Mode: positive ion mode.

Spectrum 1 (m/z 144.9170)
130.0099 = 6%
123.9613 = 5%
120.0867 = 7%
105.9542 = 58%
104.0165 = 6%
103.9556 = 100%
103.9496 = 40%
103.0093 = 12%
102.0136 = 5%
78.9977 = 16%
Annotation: Likely inorganic or metal-containing ion. Estimated probability 0.80. Retention 4.9 min.

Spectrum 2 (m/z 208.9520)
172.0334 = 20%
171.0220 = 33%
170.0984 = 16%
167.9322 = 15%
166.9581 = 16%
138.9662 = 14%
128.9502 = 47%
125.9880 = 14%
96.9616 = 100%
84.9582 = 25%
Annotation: Best ion formula, uncertain: C5H3Cl2N2O3+. Some main peaks are unassigned, so the spectrum may be mixed. Retention 5.0 min.

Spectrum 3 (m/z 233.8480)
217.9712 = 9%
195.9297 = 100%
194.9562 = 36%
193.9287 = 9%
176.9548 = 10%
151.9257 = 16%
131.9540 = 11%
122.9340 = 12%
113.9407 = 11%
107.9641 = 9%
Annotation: Likely inorganic or metal-containing ion. Estimated probability 0.65. Retention 5.0 min.

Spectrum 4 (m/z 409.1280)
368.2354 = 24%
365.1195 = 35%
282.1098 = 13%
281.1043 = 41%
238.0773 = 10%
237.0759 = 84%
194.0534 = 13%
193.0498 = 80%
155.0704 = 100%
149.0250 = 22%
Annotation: Best ion formula, uncertain: C21H22NaO7+. This scan alone may not settle the call. Estimated probability 0.80. Retention 5.1 min.
Assigned peaks: m/z 155.0704 C8H11O3+; m/z 193.0498 C10H9O4+; m/z 237.0759 C12H13O5+

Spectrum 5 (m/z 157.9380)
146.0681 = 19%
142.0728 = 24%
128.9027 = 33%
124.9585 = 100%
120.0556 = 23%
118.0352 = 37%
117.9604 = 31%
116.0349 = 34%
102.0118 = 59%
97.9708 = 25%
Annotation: No confident formula. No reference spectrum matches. Retention 5.1 min.

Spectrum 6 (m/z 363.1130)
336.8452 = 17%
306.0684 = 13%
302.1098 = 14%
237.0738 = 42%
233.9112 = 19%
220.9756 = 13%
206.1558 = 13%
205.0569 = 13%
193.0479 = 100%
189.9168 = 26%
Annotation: Best ion formula, uncertain: C16H19N4O4S+. Retention 5.1 min.

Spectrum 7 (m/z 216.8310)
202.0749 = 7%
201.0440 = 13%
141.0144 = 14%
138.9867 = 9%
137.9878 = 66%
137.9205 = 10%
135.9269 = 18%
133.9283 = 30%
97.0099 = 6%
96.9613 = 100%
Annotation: Likely inorganic or metal-containing ion. Estimated probability 0.65. Retention 5.3 min.

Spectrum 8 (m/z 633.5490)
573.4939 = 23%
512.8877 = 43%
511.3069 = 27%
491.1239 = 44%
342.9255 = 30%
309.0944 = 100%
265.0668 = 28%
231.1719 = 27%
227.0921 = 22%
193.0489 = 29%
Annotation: No confident formula. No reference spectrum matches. Retention 5.3 min.

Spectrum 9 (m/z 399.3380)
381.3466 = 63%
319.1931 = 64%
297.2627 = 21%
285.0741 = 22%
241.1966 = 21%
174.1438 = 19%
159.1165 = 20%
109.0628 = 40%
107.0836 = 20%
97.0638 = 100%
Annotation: No confident formula. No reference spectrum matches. Retention 5.3 min.

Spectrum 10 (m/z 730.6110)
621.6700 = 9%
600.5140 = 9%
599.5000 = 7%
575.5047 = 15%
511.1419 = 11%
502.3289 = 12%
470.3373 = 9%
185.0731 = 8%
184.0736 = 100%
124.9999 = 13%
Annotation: Best ion formula, uncertain: C42H85NO6P+. Estimated probability 0.57. Retention 5.4 min.
Assigned peaks: m/z 124.9999 C2H6O4P+; m/z 184.0736 C5H15NO4P+; m/z 600.5140 C35H71NO4P+

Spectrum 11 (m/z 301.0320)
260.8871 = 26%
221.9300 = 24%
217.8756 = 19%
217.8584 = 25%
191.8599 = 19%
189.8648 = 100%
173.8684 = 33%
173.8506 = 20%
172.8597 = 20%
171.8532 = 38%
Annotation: Likely inorganic or metal-containing ion. Estimated probability 0.65. Retention 5.4 min.

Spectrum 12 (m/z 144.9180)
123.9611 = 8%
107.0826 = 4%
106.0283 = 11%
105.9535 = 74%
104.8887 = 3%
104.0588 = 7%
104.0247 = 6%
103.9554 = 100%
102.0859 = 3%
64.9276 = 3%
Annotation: Likely inorganic or metal-containing ion. Estimated probability 0.80. Retention 5.4 min.

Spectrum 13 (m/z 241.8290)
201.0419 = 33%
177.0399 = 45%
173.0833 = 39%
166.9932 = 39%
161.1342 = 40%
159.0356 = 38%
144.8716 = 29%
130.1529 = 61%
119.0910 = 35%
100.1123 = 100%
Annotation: No confident formula. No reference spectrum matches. Retention 5.5 min.

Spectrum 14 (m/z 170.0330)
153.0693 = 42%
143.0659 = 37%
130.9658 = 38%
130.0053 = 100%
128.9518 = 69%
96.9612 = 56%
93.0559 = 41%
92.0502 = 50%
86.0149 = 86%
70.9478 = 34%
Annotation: No confident formula. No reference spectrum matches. Retention 5.6 min.

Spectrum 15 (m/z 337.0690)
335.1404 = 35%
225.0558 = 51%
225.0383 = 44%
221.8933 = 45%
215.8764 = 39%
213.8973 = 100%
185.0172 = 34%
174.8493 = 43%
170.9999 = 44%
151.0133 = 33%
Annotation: Best ion formula, uncertain: C17H14NaO6+. Retention 5.7 min.

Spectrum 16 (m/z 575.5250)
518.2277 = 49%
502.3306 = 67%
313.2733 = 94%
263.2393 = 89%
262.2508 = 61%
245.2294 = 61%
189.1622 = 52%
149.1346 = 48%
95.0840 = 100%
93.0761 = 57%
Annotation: No confident formula. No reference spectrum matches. Retention 5.8 min.

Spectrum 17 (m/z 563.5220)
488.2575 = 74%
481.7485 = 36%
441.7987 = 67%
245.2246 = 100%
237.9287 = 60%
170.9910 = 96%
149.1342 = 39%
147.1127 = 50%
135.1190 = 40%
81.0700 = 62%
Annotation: No confident formula. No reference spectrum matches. Retention 5.8 min.

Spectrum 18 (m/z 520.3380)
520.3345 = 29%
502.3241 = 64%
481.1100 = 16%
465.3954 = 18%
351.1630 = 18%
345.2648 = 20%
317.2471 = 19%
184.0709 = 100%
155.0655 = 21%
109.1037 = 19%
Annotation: No confident formula. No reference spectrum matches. Retention 5.9 min.

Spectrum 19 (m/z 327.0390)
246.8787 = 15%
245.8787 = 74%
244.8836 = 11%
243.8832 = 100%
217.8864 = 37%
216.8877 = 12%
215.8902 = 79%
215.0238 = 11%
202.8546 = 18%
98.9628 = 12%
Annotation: Likely inorganic or metal-containing ion. Estimated probability 0.80. Retention 5.9 min.

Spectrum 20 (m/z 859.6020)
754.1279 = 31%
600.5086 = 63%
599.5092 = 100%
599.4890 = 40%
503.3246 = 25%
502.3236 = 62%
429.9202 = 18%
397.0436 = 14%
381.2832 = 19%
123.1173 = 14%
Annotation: No confident formula. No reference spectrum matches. Retention 6.0 min.

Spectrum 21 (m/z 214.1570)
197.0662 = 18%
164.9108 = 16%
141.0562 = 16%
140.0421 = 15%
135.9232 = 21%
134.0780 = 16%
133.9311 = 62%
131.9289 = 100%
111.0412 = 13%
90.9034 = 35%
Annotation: No confident formula. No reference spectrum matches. Retention 6.0 min.

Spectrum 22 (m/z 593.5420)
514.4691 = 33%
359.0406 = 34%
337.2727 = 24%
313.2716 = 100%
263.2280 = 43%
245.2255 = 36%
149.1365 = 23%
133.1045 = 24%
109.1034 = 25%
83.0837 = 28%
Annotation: No confident formula. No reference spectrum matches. Retention 6.0 min.

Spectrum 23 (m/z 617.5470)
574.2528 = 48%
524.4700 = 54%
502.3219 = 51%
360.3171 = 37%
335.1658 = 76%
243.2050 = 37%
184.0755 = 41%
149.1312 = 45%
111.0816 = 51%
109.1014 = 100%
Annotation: No confident formula. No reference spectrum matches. Retention 6.0 min.

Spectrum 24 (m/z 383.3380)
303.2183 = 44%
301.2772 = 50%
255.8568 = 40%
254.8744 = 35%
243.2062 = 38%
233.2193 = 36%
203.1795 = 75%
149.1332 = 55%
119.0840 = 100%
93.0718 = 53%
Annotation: No confident formula. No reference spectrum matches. Retention 6.0 min.

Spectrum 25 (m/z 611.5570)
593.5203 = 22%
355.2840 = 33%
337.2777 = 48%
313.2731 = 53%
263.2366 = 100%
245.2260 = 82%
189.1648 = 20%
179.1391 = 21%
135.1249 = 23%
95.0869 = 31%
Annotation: No confident formula. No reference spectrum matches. Retention 6.0 min.

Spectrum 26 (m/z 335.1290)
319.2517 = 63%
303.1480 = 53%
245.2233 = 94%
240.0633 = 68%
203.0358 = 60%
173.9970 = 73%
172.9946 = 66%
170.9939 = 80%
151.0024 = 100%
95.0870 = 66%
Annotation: Best ion formula, uncertain: C21H19O4+. Some main peaks are unassigned, so the spectrum may be mixed. Retention 6.1 min.

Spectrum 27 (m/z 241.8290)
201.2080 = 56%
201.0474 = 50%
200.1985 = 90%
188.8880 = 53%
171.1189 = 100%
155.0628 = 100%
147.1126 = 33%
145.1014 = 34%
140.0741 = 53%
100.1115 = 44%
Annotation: No confident formula. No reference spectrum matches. Retention 6.1 min.

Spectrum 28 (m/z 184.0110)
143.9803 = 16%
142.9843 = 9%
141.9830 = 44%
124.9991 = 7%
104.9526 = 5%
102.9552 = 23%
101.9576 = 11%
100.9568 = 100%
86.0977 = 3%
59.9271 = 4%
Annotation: Likely inorganic or metal-containing ion. Estimated probability 0.80. Retention 6.1 min.

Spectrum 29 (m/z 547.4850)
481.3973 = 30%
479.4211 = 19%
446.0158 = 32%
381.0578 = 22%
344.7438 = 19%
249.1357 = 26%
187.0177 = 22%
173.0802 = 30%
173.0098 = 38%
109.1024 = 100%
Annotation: Best ion formula, uncertain: C32H68O4P+. This scan alone may not settle the call. Retention 6.1 min.

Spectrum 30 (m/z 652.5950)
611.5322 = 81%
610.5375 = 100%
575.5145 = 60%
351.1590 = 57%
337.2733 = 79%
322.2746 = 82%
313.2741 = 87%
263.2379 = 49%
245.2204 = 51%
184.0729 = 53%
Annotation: No confident formula. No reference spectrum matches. Retention 6.2 min.

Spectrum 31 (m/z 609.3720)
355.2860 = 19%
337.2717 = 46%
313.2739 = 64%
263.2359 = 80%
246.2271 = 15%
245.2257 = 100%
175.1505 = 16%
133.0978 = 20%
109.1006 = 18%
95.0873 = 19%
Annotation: No confident formula. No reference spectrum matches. Retention 6.4 min.

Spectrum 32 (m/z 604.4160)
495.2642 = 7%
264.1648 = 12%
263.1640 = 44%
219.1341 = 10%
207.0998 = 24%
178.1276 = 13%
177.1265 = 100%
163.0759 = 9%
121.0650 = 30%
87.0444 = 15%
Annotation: No confident formula. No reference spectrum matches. Retention 6.4 min.

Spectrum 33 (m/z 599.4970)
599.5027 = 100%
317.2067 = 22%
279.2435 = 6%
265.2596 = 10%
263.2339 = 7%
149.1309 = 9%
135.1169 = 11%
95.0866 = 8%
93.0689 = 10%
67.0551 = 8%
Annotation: No confident formula. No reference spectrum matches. Retention 6.4 min.

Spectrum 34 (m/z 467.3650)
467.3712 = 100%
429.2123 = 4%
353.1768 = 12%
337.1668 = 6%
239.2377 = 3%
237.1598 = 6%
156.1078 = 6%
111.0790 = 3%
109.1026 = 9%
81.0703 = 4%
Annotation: No confident formula. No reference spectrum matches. Retention 6.4 min.

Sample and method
Source given for the study: Lecanicillium psalliotae
Mass spectrometer: Xevo TQ MS
Strain: H35
Project: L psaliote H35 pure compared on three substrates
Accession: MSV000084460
